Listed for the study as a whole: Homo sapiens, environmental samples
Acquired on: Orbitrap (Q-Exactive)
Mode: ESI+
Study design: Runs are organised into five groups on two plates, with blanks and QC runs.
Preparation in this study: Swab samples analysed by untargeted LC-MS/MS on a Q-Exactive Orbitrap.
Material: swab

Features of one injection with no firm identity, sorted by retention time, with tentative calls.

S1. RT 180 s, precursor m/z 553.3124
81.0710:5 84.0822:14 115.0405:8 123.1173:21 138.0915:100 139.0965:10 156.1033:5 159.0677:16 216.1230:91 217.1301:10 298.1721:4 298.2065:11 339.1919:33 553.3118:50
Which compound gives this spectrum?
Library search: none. No confident formula. Small ions: 159.0677 C8H7N4+, 138.0915 C8H12NO+.

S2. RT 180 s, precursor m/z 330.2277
81.0705:14[C6H9+] 86.0606:39[C4H8NO+] 100.0772:23 102.0918:33[C5H12NO+] 115.0406:14 123.0823:7 123.1170:100 124.1220:9 142.1227:72[C8H16NO+ (C9H16O4 lost)] 149.0598:26[C9H9O2+ (C8H23NO3 lost)] 159.0652:24[C7H11O4+ (C10H21NO lost)] 168.1383:44[C10H18NO+ (C7H14O4 lost)] 174.1489:21[C9H20NO2+ (C8H12O3 lost)] 232.1182:13[C10H18NO5+ (C7H14 lost)]
Annotation?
Best ion formula, uncertain: C17H32NO5+. This scan alone may not settle the call. Estimated probability 0.67.

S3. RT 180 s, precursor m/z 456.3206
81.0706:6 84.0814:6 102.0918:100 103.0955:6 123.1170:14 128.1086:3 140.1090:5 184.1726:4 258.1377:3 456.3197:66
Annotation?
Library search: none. No confident formula. Small ions: 102.0918 C5H12NO+, 84.0814 C5H10N+, 81.0706 C6H9+.

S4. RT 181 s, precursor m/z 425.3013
81.0713:5 84.0822:5 86.0606:5[C4H8NO+] 102.0928:2 123.1170:20 124.1216:2 140.1434:25[C9H18N+] 145.0517:2 168.1408:4 202.1074:6[C9H16NO4+] 286.1643:4 326.2012:2 326.7121:4 425.3008:100[C23H41N2O5+ (precursor)]
Best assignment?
Best ion formula, uncertain: C23H41N2O5+. Estimated probability 0.58.
Candidates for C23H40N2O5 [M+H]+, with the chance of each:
CC1(C)CC(OC(=O)C(CC=O)C(=O)OC2CC(C)(C)NC(C)(C)C2)CC(C)(C)N1, p=0.14
CC(=O)C(C(=O)OC1CC(C)(C)NC(C)(C)C1)C(=O)OC1CC(C)(C)NC(C)(C)C1, p=0.14
none of these, p=0.72

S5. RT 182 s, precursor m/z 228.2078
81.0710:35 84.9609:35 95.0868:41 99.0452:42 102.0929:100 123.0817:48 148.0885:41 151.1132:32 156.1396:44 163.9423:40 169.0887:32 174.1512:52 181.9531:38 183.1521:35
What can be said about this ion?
Best ion formula, uncertain: C12H26N3O+. This scan alone may not settle the call.

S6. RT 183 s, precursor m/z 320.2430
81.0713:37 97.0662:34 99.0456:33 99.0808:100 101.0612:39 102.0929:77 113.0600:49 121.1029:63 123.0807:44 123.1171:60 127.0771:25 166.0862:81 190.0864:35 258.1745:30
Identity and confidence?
Best ion formula, uncertain: C16H34NO5+.

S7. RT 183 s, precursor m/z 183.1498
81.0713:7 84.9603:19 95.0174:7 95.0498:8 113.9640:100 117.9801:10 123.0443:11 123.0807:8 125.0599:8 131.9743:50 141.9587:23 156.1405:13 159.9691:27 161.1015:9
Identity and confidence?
Best ion formula, uncertain: C10H19N2O+. This scan alone may not settle the call. Much of the strong signal is not assigned to this ion.

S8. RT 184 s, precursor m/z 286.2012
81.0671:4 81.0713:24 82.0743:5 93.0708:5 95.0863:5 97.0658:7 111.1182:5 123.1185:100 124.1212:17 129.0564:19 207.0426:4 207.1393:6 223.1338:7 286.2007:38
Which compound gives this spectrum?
Composition C15H28NO4+; not identified further. This scan alone may not settle the call. Much of the strong signal is not assigned to this ion.

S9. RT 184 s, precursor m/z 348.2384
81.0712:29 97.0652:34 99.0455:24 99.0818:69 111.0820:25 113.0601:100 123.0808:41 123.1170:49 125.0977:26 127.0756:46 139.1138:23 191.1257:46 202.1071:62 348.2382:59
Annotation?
Best ion formula, uncertain: C17H34NO6+. This ion alone may not settle the call.

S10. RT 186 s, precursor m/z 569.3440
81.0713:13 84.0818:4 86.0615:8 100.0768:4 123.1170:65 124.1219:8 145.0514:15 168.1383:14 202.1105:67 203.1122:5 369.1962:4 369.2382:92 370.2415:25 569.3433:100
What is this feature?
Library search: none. No confident formula. Small ions: 145.0514 C7H5N4+.

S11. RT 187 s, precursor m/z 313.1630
81.0709:2[C6H9+] 84.9608:2 99.0455:2 102.0927:6 105.0352:5 115.0401:2[C5H7O3+ (C9H19NaO3 lost)] 123.1185:6 133.0662:2[C9H9O+ (C5H17NaO5 lost)] 149.0598:41[C9H9O2+ (C5H17NaO4 lost)] 155.0330:2[C5H8NaO4+ (C9H18O2 lost)] 159.0668:2[C7H11O4+ (C7H15NaO2 lost)] 192.9124:2 266.9148:2 313.1618:100[C14H26NaO6+ (precursor)]
What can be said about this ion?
Best ion formula, uncertain: C14H26NaO6+. This spectrum alone may not be enough to confirm it. Estimated probability 0.68.

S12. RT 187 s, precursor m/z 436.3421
89.9245:3 97.0664:3 100.9976:2 102.0923:5 123.1188:13 143.0955:5 149.0234:100[C8H5O3+] 150.0281:6 167.0342:22[C8H7O4+] 178.0847:3 202.1104:22 284.9662:3 322.2907:3 431.2472:3
What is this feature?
C26H46NO4+; most likely C26H42O4 as [M+NH4]+. No structure assigned. This scan alone may not settle the call. Estimated probability 0.71.
Candidates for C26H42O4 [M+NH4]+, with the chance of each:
Dinonyl phthalate, CCCCCCCCCOC(=O)c1ccccc1C(=O)OCCCCCCCCC, p=0.05
bis[(2R)-nonan-2-yl] benzene-1,4-dicarboxylate, CCCCCCCC(C)OC(=O)c1ccc(C(=O)OC(C)CCCCCCC)cc1, p=0.03
dinonan-2-yl benzene-1,3-dicarboxylate, CCCCCCCC(C)OC(=O)c1cccc(C(=O)OC(C)CCCCCCC)c1, p=0.03
Di(2,6-dimethyl-4-heptyl) phthalate, CC(C)CC(CC(C)C)OC(=O)c1ccccc1C(=O)OC(CC(C)C)CC(C)C, p=0.03
none of these, p=0.86

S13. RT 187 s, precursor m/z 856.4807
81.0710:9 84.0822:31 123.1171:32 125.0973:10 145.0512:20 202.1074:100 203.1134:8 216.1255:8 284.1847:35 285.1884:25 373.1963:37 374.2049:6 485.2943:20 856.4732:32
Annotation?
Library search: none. No confident formula. Small ions: 145.0512 C7H5N4+.

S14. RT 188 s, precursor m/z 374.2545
86.0614:14 97.0661:21[C6H9O+] 99.0450:13[C5H7O2+] 107.0870:7 115.0394:49[C5H7O3+] 123.0821:18 123.1171:55 124.1213:8 138.0923:8 158.1197:17 168.1407:34 198.1124:100[C10H16NO3+ (C9H20O3 lost)] 216.1232:40[C10H18NO4+ (C9H18O2 lost)] 330.1543:26
What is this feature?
Composition C19H36NO6+; not identified further. This scan alone may not settle the call. Estimated probability 0.91.

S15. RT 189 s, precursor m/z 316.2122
81.0705:14[C6H9+] 97.0662:10 99.0446:32[C5H7O2+] 102.0918:100 113.0606:6[C6H9O2+] 115.0406:10 123.1185:36 140.1068:17 144.1039:9 149.0617:12 159.0674:12 200.1672:7 216.1264:15 316.2116:68[C16H30NO5+ (precursor)]
Which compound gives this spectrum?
Best ion formula, uncertain: C16H30NO5+. Estimated probability 0.79.

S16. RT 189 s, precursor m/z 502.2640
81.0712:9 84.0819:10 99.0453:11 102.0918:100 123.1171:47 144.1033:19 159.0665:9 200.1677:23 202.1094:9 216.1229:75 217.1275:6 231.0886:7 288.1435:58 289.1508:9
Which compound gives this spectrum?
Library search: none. No confident formula. Small ions: 102.0918 C5H12NO+.

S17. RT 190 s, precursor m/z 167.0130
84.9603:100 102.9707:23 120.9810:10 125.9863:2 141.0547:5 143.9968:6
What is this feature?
Reads as inorganic or metal-containing ion. Estimated probability 0.80.

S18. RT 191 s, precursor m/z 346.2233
81.0713:25 97.0660:9[C6H9O+] 99.0455:16 99.0817:7[C6H11O+] 102.0930:23 123.0811:8[C8H11O+] 123.1170:36 143.0959:8 145.0510:7[C6H9O4+] 168.1018:100[C9H14NO2+ (C8H18O4 lost)] 169.1062:27 202.1105:36 260.1167:5 346.2276:15[C17H32NO6+ (precursor)]
Best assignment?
Composition C17H32NO6+; not identified further. This scan alone may not settle the call. Estimated probability 0.95.

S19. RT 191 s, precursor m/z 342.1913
81.0712:13[C6H9+] 86.0606:35[C4H8NO+] 100.0773:14 102.0925:4[C5H12NO+] 105.0350:14 123.1170:100 124.1218:10 133.0659:4[C9H9O+] 145.0510:4 163.0753:18[C10H11O2+ (C7H17NO4 lost)] 168.1407:45 169.1441:4 202.1100:4 342.1902:15[C17H28NO6+ (precursor)]
Which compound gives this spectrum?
Best ion formula, uncertain: C17H28NO6+. Estimated probability 0.53.

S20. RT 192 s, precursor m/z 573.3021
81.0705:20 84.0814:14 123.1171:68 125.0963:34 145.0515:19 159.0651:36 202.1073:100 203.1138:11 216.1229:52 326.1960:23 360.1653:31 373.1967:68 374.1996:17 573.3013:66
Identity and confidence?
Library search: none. No confident formula. Small ions: 145.0515 C7H5N4+, 125.0963 C8H13O+, 84.0814 C5H10N+, 81.0705 C6H9+.

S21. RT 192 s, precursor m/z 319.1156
83.0506:14 95.0868:4[C7H11+] 97.0652:17[C6H9O+] 99.0444:41[C5H7O2+] 99.0808:36[C6H11O+] 100.0485:4 101.0611:10 113.0607:3[C6H9O2+] 115.0396:25[C5H7O3+] 115.0769:14 121.1027:9 123.1184:8 125.0974:4[C8H13O+ (C7H7NaO5 lost)] 319.1149:100[C15H20NaO6+ (precursor)]
Annotation?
C15H20NaO6+; most likely C15H20O6 as [M+Na]+. No structure assigned. This ion alone may not settle the call. Estimated probability 0.80.

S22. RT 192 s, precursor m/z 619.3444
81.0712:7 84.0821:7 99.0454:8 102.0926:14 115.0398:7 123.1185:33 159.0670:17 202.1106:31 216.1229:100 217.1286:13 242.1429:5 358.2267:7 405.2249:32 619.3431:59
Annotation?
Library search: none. No confident formula. Small ions: 159.0670 C8H7N4+, 115.0398 C5H7O3+.

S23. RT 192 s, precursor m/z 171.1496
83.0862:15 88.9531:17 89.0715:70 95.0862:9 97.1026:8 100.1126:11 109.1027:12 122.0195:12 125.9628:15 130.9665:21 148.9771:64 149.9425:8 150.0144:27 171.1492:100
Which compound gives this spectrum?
Best ion formula, uncertain: C9H19N2O+.

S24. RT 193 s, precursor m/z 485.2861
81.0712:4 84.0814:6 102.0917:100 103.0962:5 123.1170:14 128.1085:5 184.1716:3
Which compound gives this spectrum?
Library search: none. Tentative formulas, best first: C24H41N2O8+ 0.26. Small ions: 102.0917 C5H12NO+, 84.0814 C5H10N+.

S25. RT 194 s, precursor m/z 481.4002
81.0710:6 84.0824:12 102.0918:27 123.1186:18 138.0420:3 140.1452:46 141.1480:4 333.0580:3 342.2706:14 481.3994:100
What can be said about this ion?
Best ion formula, uncertain: C28H53N2O4+.

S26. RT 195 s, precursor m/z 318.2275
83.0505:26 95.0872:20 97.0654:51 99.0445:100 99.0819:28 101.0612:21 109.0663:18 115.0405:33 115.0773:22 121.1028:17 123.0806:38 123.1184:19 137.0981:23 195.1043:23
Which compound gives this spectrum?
Composition C16H32NO5+; not identified further. This scan alone may not settle the call.

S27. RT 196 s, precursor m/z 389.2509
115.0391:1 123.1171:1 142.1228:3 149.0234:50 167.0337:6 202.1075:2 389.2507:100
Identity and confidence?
Best ion formula, uncertain: C18H38NaO7+. This ion alone may not settle the call.

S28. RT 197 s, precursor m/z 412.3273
81.0708:3 99.0817:4[C6H11O+] 101.0970:4[C6H13O+] 102.0927:3 115.0765:9[C6H11O2+] 117.0913:100[C6H13O2+] 118.0958:4 123.1181:5 175.1355:50[C12H17N+•] 200.1663:6 202.1093:5 233.1787:15 367.2682:38 368.2764:5
Which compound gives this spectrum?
Best ion formula, uncertain: C20H46NO7+. Estimated probability 0.59.

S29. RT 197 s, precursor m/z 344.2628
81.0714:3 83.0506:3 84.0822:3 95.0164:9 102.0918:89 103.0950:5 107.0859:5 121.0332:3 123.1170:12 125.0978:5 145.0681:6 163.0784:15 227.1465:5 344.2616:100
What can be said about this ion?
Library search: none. No confident formula. Small ions: 107.0859 C8H11+, 102.0918 C5H12NO+.
